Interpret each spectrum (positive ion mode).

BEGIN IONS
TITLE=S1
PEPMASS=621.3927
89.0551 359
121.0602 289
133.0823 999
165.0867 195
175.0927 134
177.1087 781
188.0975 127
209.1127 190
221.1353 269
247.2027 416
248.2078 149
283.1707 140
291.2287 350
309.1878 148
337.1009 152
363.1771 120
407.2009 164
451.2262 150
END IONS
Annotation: No formula scored well. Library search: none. Retention time: 406 s.

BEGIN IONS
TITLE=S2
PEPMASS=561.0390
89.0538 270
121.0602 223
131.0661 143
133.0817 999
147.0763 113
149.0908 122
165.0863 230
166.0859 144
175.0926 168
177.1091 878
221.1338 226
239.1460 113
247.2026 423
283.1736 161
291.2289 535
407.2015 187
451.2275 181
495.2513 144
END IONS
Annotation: Low-mass fragments fit 149.0908 C5H13N2O3+, 147.0763 C5H11N2O3+. No formula scored well. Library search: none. Retention time: 411 s.

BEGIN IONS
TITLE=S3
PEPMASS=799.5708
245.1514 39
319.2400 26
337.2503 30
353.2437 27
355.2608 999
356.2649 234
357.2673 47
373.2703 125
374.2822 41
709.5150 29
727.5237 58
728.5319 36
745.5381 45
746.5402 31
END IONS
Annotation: [M+H]+ of C48H78O9; a weak lead is CC(CCC(=O)OC1CCC2(C)C(C1)CC(O)C1C2CC(O)C2(C)C(C(C)CCC(=O)O)CCC12)C1CCC2C3C(O)CC4CC(O)CCC4(C)C3CC(O)C12C or something close to it. Retention time: 421 s.
Peak assignments: 355.2608 = C24H35O2+; 727.5237 = C48H71O5+; 745.5381 = C48H73O6+
Ranked candidates for C48H78O9 [M+H]+: CC(CCC(=O)OC1CCC2(C)C(C1)CC(O)C1C2CC(O)C2(C)C(C(C)CCC(=O)O)CCC12)C1CCC2C3C(O)CC4CC(O)CCC4(C)C3CC(O)C12C, p=22%; CC(CCC(=O)OC(=O)CCC(C)C1CCC2C3C(O)CC4CC(O)CCC4(C)C3CC(O)C12C)C1CCC2C3C(O)CC4CC(O)CCC4(C)C3CC(O)C12C, p=22%; other, p=56%

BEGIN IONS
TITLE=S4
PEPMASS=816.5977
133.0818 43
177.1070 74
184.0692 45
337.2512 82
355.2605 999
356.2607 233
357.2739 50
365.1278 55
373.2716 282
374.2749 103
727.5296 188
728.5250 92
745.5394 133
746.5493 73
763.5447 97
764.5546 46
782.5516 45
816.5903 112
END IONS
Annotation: Best ion formula, uncertain: C48H82NO9+. Retention time: 421 s.
Peak assignments: 337.2512 = C24H33O+; 355.2605 = C24H35O2+; 373.2716 = C24H37O3+; 727.5296 = C48H71O5+; 728.5250 = C47H70NO5+; 745.5394 = C48H73O6+; 763.5447 = C48H75O7+; 782.5516 = C47H76NO8+; 816.5903 = precursor
Ranked candidates for C48H78O9 [M+NH4]+: CC(CCC(=O)OC1CCC2(C)C(C1)CC(O)C1C2CC(O)C2(C)C(C(C)CCC(=O)O)CCC12)C1CCC2C3C(O)CC4CC(O)CCC4(C)C3CC(O)C12C, p=45%; CC(CCC(=O)OC(=O)CCC(C)C1CCC2C3C(O)CC4CC(O)CCC4(C)C3CC(O)C12C)C1CCC2C3C(O)CC4CC(O)CCC4(C)C3CC(O)C12C, p=9%; CC(CCC(=O)O)C1CCC2C3C(O)CC4CCCC(C5CC(O)CC6CC(O)C7C8CCC(C(C)CCC(=O)O)C8(C)C(O)CC7C65C)C4(C)C3CC(O)C12C, p=6%; other, p=40%

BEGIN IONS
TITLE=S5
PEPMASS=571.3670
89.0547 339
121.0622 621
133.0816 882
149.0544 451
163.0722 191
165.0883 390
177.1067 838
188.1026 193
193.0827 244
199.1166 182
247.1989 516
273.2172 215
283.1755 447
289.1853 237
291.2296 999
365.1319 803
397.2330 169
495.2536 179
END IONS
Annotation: No formula scored well. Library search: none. Retention time: 423 s.

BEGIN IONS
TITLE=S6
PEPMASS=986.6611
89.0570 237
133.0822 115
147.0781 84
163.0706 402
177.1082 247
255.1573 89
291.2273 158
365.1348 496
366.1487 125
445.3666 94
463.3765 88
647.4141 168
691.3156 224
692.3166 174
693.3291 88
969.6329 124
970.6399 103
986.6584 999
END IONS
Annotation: Best ion formula, uncertain: C49H96NO18+. A better scan would help confirm this. Retention time: 426 s.

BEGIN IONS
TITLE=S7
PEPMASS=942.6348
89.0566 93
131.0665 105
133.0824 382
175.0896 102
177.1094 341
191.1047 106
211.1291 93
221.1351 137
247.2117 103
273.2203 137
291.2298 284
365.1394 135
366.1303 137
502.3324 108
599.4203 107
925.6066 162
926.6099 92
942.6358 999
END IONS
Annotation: Precursor loses NH3 to 925.6066. No formula scored well. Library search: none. Retention time: 427 s.

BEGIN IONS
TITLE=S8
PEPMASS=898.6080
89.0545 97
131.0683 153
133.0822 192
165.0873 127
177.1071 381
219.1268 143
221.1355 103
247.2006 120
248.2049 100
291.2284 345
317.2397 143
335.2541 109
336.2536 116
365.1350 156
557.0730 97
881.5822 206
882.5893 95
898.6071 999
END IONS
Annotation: Best ion formula, uncertain: C45H88NO16+. A better scan would help confirm this. Much of the strong signal is not assigned to this ion. Retention time: 428 s.

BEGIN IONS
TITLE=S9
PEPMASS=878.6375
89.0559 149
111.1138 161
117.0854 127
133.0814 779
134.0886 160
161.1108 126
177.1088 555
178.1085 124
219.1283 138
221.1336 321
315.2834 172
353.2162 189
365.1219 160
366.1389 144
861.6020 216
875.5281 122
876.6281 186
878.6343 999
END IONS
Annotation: Best ion formula, uncertain: C43H92NO16+. A better scan would help confirm this. Much of the strong signal is not assigned to this ion. Retention time: 430 s.

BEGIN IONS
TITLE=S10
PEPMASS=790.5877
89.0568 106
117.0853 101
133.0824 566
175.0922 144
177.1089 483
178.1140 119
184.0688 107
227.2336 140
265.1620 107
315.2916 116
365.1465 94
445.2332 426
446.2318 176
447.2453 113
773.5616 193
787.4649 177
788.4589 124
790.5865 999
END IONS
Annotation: Best ion formula, uncertain: C39H84NO14+. A better scan would help confirm this. Retention time: 431 s.

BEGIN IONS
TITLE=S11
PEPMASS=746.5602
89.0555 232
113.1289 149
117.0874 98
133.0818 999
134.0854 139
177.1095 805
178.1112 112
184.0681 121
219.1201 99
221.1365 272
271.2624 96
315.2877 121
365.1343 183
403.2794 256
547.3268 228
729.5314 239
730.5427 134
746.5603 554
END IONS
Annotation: Best ion formula, uncertain: C37H80NO13+. A better scan would help confirm this. Much of the strong signal is not assigned to this ion. Retention time: 433 s.

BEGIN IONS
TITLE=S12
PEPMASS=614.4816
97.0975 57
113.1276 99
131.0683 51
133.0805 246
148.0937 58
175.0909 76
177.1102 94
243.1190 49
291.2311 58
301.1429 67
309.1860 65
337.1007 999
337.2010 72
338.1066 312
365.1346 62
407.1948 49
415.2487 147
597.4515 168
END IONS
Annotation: C31H68NO10+; most likely C31H64O10 as [M+NH4]+. No structure assigned. Retention time: 435 s.

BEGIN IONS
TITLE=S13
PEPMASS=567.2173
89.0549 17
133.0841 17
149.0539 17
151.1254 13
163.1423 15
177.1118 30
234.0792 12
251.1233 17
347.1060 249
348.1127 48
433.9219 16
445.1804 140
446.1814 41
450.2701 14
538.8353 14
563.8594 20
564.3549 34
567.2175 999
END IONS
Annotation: Best ion formula, uncertain: C29H36NaO10+. A better scan would help confirm this. Retention time: 437 s.

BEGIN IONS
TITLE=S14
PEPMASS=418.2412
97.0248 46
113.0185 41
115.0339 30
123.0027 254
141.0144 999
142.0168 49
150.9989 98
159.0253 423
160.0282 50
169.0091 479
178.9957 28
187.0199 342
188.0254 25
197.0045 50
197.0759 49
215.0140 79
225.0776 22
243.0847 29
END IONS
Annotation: Best ion formula, uncertain: C20H36NO8+. A better scan would help confirm this. Much of the strong signal is not assigned to this ion. Retention time: 438 s.

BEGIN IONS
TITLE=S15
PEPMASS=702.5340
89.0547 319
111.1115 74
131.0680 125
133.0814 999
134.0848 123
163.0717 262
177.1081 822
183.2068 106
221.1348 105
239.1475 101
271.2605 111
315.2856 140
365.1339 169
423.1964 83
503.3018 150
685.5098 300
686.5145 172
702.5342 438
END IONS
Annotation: Best ion formula, uncertain: C35H76NO12+. A better scan would help confirm this. Much of the strong signal is not assigned to this ion. Retention time: 439 s.

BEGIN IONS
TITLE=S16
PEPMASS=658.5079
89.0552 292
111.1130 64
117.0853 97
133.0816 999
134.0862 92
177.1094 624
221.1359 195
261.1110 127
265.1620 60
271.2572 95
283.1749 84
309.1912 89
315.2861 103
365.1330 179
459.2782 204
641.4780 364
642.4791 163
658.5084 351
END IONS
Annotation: The ion is C33H72NO11+. A better scan would help confirm this. Much of the strong signal is not assigned to this ion. Retention time: 439 s.

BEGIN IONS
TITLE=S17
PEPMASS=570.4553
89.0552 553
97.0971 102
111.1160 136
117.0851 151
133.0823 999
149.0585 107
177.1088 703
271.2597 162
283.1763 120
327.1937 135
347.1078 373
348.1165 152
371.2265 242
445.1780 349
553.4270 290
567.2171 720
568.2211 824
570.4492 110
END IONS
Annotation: Best ion formula, uncertain: C29H64NO9+. A better scan would help confirm this. Much of the strong signal is not assigned to this ion. Retention time: 441 s.

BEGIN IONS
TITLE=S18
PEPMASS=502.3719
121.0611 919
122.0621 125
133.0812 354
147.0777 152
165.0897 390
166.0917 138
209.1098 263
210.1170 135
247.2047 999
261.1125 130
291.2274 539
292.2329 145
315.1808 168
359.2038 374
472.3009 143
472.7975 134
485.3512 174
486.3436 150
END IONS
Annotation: Best ion formula, uncertain: C27H52NO7+. Retention time: 441 s.

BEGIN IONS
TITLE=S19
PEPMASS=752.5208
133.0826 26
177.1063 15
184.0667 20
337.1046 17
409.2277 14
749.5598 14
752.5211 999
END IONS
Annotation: Best ion formula, uncertain: C42H75NO8P+. A better scan would help confirm this. Retention time: 443 s.

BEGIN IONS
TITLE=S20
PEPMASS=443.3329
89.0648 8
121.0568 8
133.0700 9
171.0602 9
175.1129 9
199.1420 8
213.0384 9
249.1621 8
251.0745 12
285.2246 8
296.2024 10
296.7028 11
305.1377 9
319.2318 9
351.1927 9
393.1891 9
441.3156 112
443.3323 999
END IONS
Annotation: Best ion formula, uncertain: C23H48NaO6+. This ion alone may not settle the call. Retention time: 445 s.

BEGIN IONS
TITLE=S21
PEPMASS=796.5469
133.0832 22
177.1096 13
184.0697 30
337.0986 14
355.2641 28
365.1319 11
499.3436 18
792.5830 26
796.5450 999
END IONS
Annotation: Best ion formula, uncertain: C44H79NO9P+. Retention time: 447 s.

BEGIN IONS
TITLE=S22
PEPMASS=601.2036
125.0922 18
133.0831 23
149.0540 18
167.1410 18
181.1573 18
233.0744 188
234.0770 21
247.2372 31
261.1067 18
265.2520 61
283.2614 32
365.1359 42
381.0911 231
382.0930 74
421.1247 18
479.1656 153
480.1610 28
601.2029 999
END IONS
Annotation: Best ion formula, uncertain: C32H34NaO10+. A better scan would help confirm this. Retention time: 449 s.

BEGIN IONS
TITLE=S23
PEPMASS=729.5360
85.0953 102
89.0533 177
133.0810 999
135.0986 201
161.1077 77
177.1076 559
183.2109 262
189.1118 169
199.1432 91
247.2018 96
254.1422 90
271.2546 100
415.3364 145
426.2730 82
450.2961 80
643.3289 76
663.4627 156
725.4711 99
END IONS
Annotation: Best ion formula, uncertain: C37H77O13+. A better scan would help confirm this. Much of the strong signal is not assigned to this ion. Retention time: 450 s.

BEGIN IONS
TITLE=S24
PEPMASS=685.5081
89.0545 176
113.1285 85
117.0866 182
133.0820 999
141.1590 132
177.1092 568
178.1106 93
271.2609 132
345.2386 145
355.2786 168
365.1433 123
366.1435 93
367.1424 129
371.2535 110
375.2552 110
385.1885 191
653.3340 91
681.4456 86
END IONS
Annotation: Best ion formula, uncertain: C35H73O12+. A better scan would help confirm this. Much of the strong signal is not assigned to this ion. Retention time: 451 s.

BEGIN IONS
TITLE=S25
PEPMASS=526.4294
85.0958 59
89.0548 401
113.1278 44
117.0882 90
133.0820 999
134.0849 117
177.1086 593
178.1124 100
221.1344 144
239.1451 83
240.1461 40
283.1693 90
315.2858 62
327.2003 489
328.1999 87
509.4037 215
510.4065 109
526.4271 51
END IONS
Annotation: Best ion formula, uncertain: C27H60NO8+. A better scan would help confirm this. Much of the strong signal is not assigned to this ion. Retention time: 453 s.

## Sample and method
Species: Homo sapiens
Mass spectrometer: maXis
Study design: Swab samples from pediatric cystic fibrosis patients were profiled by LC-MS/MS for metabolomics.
Clinical group: pediatric cystic fibrosis
Method: maXis LC-MS/MS
Project: Pediatric CF samples
